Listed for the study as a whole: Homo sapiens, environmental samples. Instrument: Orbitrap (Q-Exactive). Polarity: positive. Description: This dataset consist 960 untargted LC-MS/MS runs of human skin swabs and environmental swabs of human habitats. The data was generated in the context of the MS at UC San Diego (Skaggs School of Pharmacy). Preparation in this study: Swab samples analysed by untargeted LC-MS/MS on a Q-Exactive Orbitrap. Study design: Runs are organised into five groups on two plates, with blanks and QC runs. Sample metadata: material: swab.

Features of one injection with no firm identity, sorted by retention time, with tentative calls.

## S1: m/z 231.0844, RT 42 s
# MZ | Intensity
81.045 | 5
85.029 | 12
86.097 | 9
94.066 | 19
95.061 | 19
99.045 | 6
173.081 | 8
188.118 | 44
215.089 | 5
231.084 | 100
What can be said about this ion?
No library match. No confident formula. Small ions: 95.061 C5H7N2+, 94.066 C6H8N+, 81.045 C4H5N2+.

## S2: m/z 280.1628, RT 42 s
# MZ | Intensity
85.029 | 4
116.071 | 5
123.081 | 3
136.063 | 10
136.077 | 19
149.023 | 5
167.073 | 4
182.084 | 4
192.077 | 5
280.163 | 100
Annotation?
Best ion formula, uncertain: C12H23N3NaO3+. Another ion of the same compound would help confirm this.

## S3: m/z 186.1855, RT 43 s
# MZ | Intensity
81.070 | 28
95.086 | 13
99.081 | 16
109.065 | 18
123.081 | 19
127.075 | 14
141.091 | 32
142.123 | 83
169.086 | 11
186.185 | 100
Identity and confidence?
Likely inorganic or metal-containing ion. A better scan would help confirm this.

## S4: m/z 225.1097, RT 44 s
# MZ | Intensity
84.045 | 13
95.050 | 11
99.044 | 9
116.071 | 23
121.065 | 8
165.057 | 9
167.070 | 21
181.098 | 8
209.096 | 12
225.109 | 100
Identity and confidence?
Best ion formula, uncertain: C10H18NaO4+. A better scan would help confirm this.

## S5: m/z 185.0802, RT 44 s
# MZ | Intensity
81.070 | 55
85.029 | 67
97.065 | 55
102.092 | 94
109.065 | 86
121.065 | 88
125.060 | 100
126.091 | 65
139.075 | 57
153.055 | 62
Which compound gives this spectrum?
C9H13O4+; most likely C9H12O4 as [M+H]+. No structure assigned.
Peak formulas, by exact mass: 81.070 C6H9+ | 85.029 C4H5O2+ | 97.065 C6H9O+ | 109.065 C7H9O+ | 121.065 C8H9O+ | 125.060 C7H9O2+ | 139.075 C8H11O2+ | 153.055 C8H9O3+
Structure candidates for C9H12O4 [M+H]+, most likely first: Vanylglycol, COc1cc(C(O)CO)ccc1O 0.15 | something else 0.85

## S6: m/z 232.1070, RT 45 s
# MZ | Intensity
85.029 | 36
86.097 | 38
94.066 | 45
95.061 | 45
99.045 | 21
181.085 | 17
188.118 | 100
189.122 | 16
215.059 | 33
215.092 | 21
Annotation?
Best ion formula, uncertain: C12H14N3O2+. The call may need more than this one scan.
Peak formulas, by exact mass: 85.029 C4H5O2+ | 94.066 C6H8N+ | 95.061 C5H7N2+ | 99.045 C5H7O2+ | 181.085 C8H11N3O2+• | 188.118 C11H14N3+

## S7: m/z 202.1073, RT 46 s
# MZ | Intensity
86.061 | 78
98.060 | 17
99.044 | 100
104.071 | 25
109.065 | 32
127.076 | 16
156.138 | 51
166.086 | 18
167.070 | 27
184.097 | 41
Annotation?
[M+H]+ of C9H15NO4; best candidate, uncertain: 4-(4-oxopentanoylamino)butanoic acid, CC(=O)CCC(=O)NCCCC(=O)O.
Peak formulas, by exact mass: 86.061 C4H8NO+ | 98.060 C5H8NO+ | 99.044 C5H7O2+ | 104.071 C4H10NO2+ | 109.065 C7H9O+ | 127.076 C7H11O2+ | 166.086 C9H12NO2+ | 167.070 C9H11O3+ | 184.097 C9H14NO3+
Structure candidates for C9H15NO4 [M+H]+, most likely first: 4-(4-oxopentanoylamino)butanoic acid, CC(=O)CCC(=O)NCCCC(=O)O 0.62 | something else 0.38

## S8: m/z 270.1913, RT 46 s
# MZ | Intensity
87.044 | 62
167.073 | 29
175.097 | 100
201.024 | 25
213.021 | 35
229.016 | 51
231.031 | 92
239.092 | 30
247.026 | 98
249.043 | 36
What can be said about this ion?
Best ion formula, uncertain: C11H28NO6+. A better scan would help confirm this. Much of the strong signal is not assigned to this ion.

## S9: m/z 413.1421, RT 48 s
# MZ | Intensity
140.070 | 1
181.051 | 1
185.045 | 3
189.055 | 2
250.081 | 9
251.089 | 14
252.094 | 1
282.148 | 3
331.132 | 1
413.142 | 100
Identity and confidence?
Tentatively COc1cc(CC(O)CO)cc(OC)c1OC1OC(CO)C(O)C(O)C1O or a related isomer (C17H26O10, [M+Na]+).
Peak formulas, by exact mass: 185.045 C8H9O5+ | 189.055 C11H9O3+ | 250.081 C11H15NaO5+• | 251.089 C11H16NaO5+ | 413.142 C17H26NaO10+ (precursor)
Structure candidates for C17H26O10 [M+Na]+, most likely first: COc1cc(CC(O)CO)cc(OC)c1OC1OC(CO)C(O)C(O)C1O 0.65 | something else 0.35

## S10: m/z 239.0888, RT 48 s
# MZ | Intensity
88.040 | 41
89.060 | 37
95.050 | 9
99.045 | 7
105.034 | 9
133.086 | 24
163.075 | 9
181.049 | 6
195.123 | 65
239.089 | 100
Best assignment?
Composition C10H16NaO5+; not identified further. A better scan would help confirm this.

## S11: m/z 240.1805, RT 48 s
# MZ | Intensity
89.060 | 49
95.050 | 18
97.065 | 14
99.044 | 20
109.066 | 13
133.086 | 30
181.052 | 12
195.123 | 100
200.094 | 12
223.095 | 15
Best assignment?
Likely 3,6,9,12-Tetraoxatetradecan-1-ol, CCOCCOCCOCCOCCO (C10H22O5, [M+NH4]+). A better scan would help confirm this.
Peak formulas, by exact mass: 89.060 C4H9O2+ | 95.050 C6H7O+ | 97.065 C6H9O+ | 99.044 C5H7O2+ | 195.123 C8H19O5+
Structure candidates for C10H22O5 [M+NH4]+, most likely first: 3,6,9,12-Tetraoxatetradecan-1-ol, CCOCCOCCOCCOCCO 0.72 | something else 0.28

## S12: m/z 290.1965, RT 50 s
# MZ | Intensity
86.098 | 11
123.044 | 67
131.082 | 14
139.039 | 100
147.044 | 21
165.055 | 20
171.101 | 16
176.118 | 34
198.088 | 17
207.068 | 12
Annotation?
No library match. No confident formula.

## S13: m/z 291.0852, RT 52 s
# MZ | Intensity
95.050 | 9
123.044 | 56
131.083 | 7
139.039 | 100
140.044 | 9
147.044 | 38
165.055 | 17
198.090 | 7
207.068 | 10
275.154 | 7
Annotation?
Tentatively epicatechin, Oc1cc(O)c2c(c1)OC(c1ccc(O)c(O)c1)C(O)C2 or a related isomer (C15H14O6, [M+H]+). A better scan would help confirm this.
Peak formulas, by exact mass: 123.044 C7H7O2+ | 139.039 C7H7O3+ | 147.044 C9H7O2+ | 165.055 C9H9O3+
Structure candidates for C15H14O6 [M+H]+, most likely first: epicatechin, Oc1cc(O)c2c(c1)OC(c1ccc(O)c(O)c1)C(O)C2 0.32 | 3`,4,4`,5,7-Pentahydroxyflavan, Oc1cc(O)c2c(c1)OC(c1ccc(O)c(O)c1)CC2O 0.04 | something else 0.64

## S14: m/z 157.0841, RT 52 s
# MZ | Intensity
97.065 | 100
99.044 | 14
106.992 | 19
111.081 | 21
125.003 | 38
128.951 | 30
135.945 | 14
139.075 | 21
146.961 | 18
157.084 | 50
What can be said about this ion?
Best ion formula, uncertain: C6H14NaO3+. The call may need more than this one scan.

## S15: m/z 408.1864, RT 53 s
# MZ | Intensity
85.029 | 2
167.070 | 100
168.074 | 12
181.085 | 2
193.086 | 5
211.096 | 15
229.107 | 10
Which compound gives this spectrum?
Tentatively COc1cc(CC(O)CO)cc(OC)c1OC1OC(CO)C(O)C(O)C1O or a related isomer (C17H26O10, [M+NH4]+).
Peak formulas, by exact mass: 167.070 C9H11O3+ | 193.086 C11H13O3+ | 211.096 C11H15O4+ | 229.107 C11H17O5+
Structure candidates for C17H26O10 [M+NH4]+, most likely first: COc1cc(CC(O)CO)cc(OC)c1OC1OC(CO)C(O)C(O)C1O 0.53 | Todatriol glucoside, COc1cc(CC(O)COC2OC(CO)C(O)C(O)C2O)cc(O)c1OC 0.10 | COc1cc(CC(O)COC2OC(CO)C(O)C(O)C2O)cc(OC)c1O 0.06 | something else 0.31

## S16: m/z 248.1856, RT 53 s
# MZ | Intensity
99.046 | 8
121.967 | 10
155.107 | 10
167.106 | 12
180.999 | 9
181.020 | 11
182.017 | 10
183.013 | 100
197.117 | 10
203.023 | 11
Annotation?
Best ion formula, uncertain: C12H26NO4+. A better scan would help confirm this. Much of the strong signal is not assigned to this ion.

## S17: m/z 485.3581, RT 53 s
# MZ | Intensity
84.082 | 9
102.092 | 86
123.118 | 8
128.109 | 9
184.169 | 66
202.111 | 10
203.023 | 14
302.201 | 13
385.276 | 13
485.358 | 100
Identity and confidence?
C26H49N2O6+; most likely C26H48N2O6 as [M+H]+. No structure assigned. A better scan would help confirm this.
Peak formulas, by exact mass: 102.092 C5H12NO+ | 184.169 C11H22NO+ | 202.111 C12H14N2O+• | 385.276 C25H37O3+ | 485.358 C26H49N2O6+ (precursor)
Structure candidates for C26H48N2O6 [M+H]+, most likely first: CC1(C)CC(OC(=O)CCC(=O)OC2CC(C)(C)N(CCO)C(C)(C)C2)CC(C)(C)N1CCO 0.18 | CC(O)N1C(C)(C)CC(OC(=O)CCC(=O)OC2CC(C)(C)N(C(C)O)C(C)(C)C2)CC1(C)C 0.04 | something else 0.78

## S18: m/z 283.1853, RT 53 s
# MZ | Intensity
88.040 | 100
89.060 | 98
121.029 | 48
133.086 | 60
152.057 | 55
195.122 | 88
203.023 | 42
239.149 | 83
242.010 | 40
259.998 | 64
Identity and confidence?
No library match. Formula candidates: C11H27N2O6+ (45% of fragment height). Small ions: 133.086 C6H13O3+, 89.060 C4H9O2+.

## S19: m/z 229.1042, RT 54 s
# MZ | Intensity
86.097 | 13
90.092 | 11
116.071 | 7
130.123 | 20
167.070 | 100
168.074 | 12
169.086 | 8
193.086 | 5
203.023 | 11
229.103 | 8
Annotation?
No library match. No confident formula.

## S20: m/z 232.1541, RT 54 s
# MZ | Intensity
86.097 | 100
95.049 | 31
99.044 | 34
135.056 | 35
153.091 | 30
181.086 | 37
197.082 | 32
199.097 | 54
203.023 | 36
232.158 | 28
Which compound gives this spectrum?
Composition C11H22NO4+; not identified further.

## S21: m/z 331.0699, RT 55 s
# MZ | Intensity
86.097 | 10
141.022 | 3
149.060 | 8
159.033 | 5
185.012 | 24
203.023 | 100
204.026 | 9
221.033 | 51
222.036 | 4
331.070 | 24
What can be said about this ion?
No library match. Formula candidates: C11H15N4O6S+ (91% of fragment height). Mass differences fit C6H10O4 to 185.012. Small ions: 86.097 C5H12N+.

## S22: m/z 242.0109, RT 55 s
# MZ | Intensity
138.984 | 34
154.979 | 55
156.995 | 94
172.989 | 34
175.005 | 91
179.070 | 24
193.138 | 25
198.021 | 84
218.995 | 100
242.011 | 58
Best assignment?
Reads as iron adduct ion (FeC8H12NO4+).

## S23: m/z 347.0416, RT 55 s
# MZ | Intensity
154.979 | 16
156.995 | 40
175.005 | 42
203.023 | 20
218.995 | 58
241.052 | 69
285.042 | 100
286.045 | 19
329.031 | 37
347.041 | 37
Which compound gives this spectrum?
Likely metal adduct ion.

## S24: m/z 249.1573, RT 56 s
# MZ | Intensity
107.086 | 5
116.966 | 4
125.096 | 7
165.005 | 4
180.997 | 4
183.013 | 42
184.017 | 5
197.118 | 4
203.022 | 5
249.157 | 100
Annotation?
Composition C12H22N2NaO2+; not identified further. A better scan would help confirm this.

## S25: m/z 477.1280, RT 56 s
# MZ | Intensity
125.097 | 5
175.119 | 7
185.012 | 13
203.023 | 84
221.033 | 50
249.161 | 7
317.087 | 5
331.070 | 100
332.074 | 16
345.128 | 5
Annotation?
Likely metal adduct ion.

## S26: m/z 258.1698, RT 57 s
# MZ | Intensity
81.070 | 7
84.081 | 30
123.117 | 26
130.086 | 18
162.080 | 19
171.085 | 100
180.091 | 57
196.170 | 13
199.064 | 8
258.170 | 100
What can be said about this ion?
Best ion formula, uncertain: C13H24NO4+. A better scan would help confirm this.

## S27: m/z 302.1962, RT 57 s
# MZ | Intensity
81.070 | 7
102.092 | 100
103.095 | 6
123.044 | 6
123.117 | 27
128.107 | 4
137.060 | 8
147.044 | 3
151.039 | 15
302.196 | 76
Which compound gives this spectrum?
Likely CC1(C)CC(OC(=O)CCC(=O)O)CC(C)(C)N1CCO (C15H27NO5, [M+H]+).
Peak formulas, by exact mass: 81.070 C6H9+ | 102.092 C5H12NO+ | 123.044 C7H7O2+ | 123.117 C9H15+ | 128.107 C7H14NO+ | 137.060 C8H9O2+ | 151.039 C8H7O3+ | 302.196 C15H28NO5+ (precursor)
Structure candidates for C15H27NO5 [M+H]+, most likely first: CC1(C)CC(OC(=O)CCC(=O)O)CC(C)(C)N1CCO 0.71 | something else 0.29

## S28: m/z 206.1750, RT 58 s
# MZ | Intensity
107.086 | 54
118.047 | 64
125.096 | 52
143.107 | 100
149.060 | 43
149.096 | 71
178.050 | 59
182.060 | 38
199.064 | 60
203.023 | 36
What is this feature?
Best ion formula, uncertain: C10H24NO3+. Much of the strong signal is not assigned to this ion.

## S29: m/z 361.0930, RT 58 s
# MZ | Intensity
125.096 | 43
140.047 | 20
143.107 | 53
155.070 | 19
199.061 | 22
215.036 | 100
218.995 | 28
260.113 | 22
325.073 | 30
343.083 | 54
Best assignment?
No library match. No confident formula. Mass differences fit H2O to 343.083, 2 H2O to 325.073, C6H10O4 to 215.036.

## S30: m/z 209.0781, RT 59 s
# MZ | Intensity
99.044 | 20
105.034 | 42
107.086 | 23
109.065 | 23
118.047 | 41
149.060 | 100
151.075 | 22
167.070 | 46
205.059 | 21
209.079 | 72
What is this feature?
C9H14NaO4+; most likely C9H14O4 as [M+Na]+. No structure assigned. A better scan would help confirm this.
Peak formulas, by exact mass: 99.044 C5H7O2+ | 105.034 C7H5O+ | 107.086 C8H11+ | 109.065 C7H9O+ | 149.060 C9H9O2+ | 151.075 C9H11O2+ | 167.070 C9H11O3+ | 209.079 C9H14NaO4+ (precursor)

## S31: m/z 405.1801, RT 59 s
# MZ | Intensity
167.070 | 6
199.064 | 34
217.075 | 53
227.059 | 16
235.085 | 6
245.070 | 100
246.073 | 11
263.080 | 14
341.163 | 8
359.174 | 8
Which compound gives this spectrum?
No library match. Formula candidates: C16H29N4O6S+ (98% of fragment height).

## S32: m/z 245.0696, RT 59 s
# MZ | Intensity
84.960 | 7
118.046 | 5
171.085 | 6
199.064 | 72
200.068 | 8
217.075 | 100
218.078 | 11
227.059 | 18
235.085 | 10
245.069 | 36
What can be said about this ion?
Likely metal adduct ion.

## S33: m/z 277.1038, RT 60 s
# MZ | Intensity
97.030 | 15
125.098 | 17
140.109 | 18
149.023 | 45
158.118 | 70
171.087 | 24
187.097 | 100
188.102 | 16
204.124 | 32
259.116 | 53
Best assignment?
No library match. No confident formula.

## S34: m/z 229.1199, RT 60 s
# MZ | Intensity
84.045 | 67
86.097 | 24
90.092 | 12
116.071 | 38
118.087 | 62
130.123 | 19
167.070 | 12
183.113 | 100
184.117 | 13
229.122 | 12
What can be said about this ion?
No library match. No confident formula. Small ions: 118.087 C5H12NO2+, 116.071 C5H10NO2+, 90.092 C4H12NO+, 86.097 C5H12N+, 84.045 C4H6NO+.
